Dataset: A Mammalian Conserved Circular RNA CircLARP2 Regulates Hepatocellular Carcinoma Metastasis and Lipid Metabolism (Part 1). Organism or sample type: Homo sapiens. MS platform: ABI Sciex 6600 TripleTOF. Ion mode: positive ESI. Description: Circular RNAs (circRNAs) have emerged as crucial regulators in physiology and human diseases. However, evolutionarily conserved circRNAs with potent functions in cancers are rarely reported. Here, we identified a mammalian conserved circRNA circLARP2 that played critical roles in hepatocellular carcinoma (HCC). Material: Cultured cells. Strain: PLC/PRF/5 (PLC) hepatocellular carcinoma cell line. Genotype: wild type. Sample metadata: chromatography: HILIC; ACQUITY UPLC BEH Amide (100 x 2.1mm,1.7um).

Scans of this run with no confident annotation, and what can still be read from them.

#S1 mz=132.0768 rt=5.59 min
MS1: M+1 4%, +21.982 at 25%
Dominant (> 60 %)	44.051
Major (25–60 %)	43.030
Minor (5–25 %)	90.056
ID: Ion formula C4H10N3O2+; adduct and structure open. A better scan would help confirm this. Some main peaks are unassigned, so the spectrum may be mixed.

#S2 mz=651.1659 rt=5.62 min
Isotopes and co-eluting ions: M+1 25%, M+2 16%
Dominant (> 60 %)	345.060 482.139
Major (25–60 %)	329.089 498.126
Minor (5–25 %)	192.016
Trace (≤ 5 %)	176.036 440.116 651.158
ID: Candidate ion formulas, none certain: C28H31N2O16+ (93% of fragment height).

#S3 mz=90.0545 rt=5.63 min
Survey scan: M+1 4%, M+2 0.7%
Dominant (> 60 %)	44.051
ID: Ion formula C3H8NO2+; adduct and structure open. May be an in-source fragment.

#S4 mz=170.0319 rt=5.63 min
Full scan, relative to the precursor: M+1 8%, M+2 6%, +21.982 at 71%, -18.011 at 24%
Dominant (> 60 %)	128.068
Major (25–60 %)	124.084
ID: Ion formula C4H9KN3O2+; adduct and structure open. This ion alone may not settle the call.

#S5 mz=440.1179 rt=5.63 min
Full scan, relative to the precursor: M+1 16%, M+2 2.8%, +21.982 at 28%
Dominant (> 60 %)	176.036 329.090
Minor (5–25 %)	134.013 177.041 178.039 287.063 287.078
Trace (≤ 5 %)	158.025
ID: No annotation.

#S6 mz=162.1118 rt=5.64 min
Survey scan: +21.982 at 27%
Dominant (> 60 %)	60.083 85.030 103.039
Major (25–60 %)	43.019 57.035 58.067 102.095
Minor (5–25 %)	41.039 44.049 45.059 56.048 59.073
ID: Best ion formula, uncertain: C7H16NO3+. This ion alone may not settle the call. Some main peaks are unassigned, so the spectrum may be mixed.

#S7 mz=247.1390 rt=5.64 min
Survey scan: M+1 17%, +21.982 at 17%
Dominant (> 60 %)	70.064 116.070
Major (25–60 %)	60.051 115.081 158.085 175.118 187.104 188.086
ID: Best ion formula, uncertain: C9H19N4O4+. A better scan would help confirm this.
Possible structures for C9H18N4O4 [M+H]+ (probability): Octopine, CC(NC(CCCNC(=N)N)C(=O)O)C(=O)O, p=0.09; CC(O)C(=O)NC(CCCNC(=N)N)C(=O)O (in silico), p=0.05; not listed, p=0.86

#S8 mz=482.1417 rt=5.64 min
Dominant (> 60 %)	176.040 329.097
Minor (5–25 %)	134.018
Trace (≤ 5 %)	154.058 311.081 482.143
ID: Not annotated.

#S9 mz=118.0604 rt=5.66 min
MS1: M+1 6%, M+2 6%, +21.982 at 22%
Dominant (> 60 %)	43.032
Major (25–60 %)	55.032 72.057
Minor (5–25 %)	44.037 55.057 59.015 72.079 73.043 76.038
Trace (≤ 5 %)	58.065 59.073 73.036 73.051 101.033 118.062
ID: C3H8N3O2+; most likely C3H7N3O2 as [M+H]+. No structure assigned. Some main peaks are unassigned, so the spectrum may be mixed.

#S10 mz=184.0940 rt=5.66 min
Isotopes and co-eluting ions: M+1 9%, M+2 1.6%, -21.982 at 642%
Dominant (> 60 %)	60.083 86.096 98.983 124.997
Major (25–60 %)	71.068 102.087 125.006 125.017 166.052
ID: Ion formula C7H15NNaO3+; adduct and structure open. This ion alone may not settle the call. Some main peaks are unassigned, so the spectrum may be mixed.

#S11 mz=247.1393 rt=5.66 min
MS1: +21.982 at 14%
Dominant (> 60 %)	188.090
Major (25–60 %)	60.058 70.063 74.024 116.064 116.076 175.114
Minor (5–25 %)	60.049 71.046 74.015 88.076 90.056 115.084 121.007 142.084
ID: Best ion formula, uncertain: C9H19N4O4+. A better scan would help confirm this.
Possible structures for C9H18N4O4 [M+H]+ (probability): Octopine, CC(NC(CCCNC(=N)N)C(=O)O)C(=O)O, p=0.09; CC(O)C(=O)NC(CCCNC(=N)N)C(=O)O (in silico), p=0.05; not listed, p=0.86

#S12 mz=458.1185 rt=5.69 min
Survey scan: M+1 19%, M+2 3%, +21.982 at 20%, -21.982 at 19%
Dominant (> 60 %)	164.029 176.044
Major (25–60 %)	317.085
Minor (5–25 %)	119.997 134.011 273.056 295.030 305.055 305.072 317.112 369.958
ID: Candidate ion formulas, none certain: C21H20N3O9+ (90% of fragment height). Losses from the precursor: C12H20O10 to 134.011.

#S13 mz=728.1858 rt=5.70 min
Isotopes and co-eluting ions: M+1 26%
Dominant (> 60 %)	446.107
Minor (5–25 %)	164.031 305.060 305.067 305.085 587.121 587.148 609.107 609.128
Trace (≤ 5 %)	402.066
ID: Candidate ion formulas, none certain: C34H34NO17+ (95% of fragment height).

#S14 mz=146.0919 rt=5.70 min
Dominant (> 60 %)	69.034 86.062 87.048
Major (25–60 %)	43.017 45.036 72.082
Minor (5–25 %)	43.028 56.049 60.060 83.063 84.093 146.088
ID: Ion formula C5H12N3O2+; adduct and structure open. A better scan would help confirm this. Some main peaks are unassigned, so the spectrum may be mixed.

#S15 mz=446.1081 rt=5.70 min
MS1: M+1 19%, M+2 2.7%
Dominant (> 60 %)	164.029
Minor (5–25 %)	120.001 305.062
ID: Candidate ion formulas, none certain: C18H24NO10S+ (100% of fragment height).

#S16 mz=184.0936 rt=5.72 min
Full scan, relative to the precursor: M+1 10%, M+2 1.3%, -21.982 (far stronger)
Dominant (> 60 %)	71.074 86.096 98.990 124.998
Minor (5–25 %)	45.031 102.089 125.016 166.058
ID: Ion formula C7H15NNaO3+; adduct and structure open. This ion alone may not settle the call. Some main peaks are unassigned, so the spectrum may be mixed.

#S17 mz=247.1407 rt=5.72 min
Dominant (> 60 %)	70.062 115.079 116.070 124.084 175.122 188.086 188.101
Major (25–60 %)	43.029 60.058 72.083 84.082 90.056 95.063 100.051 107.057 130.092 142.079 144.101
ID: Ion formula C9H19N4O4+; adduct and structure open. A better scan would help confirm this.

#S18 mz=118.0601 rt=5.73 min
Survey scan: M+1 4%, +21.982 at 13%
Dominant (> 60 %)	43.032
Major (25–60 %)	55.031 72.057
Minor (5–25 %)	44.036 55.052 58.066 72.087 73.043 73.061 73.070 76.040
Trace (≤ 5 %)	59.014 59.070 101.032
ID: C3H8N3O2+; most likely C3H7N3O2 as [M+H]+. No structure assigned. Some main peaks are unassigned, so the spectrum may be mixed.

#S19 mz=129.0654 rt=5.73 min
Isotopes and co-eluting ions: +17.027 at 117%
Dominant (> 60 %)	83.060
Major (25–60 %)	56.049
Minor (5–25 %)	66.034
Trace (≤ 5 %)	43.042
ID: Tentatively 2-Amino-4-cyanobutanoic acid, N#CCCC(N)C(=O)O (C5H8N2O2, [M+H]+). Likely class: Carboxylic acids and derivatives.
Possible structures for C5H8N2O2 [M+H]+ (probability): 2-Amino-4-cyanobutanoic acid, N#CCCC(N)C(=O)O, p=0.68; 1,2,3,4-tetrahydropyridazine-3-carboxylic acid, O=C(O)C1CC=CNN1, p=0.07; 1,2,3,6-tetrahydropyrazine-2-carboxylic acid, O=C(O)C1CN=CCN1, p=0.07; not listed, p=0.18

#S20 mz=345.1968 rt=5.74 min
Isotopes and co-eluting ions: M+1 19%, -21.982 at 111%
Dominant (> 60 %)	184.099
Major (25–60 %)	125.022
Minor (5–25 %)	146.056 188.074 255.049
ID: Ion formula C14H30N2NaO6+; adduct and structure open. This ion alone may not settle the call.

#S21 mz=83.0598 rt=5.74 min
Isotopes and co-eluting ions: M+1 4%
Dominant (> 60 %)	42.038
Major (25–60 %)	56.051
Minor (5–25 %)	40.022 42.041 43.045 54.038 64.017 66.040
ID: Ion formula C4H7N2+; adduct and structure open. May be an in-source fragment. Some main peaks are unassigned, so the spectrum may be mixed.

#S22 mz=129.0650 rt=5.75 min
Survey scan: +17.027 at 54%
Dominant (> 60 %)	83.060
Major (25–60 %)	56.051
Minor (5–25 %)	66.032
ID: Peaks explained: 83.060 C4H7N2+, 56.051 C3H6N+. Tentatively 2-Amino-4-cyanobutanoic acid, N#CCCC(N)C(=O)O (C5H8N2O2, [M+H]+).
Possible structures for C5H8N2O2 [M+H]+ (probability): 2-Amino-4-cyanobutanoic acid, N#CCCC(N)C(=O)O, p=0.68; 1,2,3,4-tetrahydropyridazine-3-carboxylic acid, O=C(O)C1CC=CNN1, p=0.07; 1,2,3,6-tetrahydropyrazine-2-carboxylic acid, O=C(O)C1CN=CCN1, p=0.07; not listed, p=0.18

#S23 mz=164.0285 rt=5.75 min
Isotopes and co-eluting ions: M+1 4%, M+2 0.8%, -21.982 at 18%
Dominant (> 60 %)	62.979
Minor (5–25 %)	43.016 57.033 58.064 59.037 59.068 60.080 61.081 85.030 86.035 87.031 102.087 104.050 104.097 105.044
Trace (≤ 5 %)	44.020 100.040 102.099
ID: Small ions: 104.050 C7H6N+.

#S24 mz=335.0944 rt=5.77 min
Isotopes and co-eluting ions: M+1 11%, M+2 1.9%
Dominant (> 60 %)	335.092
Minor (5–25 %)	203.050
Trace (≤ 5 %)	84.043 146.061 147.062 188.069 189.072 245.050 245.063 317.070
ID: Ion formula C11H20NaO10+; adduct and structure open. A better scan would help confirm this.

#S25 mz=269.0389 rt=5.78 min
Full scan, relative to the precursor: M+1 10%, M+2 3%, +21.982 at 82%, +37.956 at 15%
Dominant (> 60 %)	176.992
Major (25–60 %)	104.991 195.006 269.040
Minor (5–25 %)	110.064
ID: Main product ions: 195.006 C5H8O6P+, 176.992 C3H7NaO5P+. Best ion formula, uncertain: C6H15NaO8P+.
Possible structures for C6H15O8P [M+Na]+ (probability): glycero-3-phospho-(1'-glycerol), O=P(O)(OCC(O)CO)OCC(O)CO, p=0.30; not listed, p=0.70
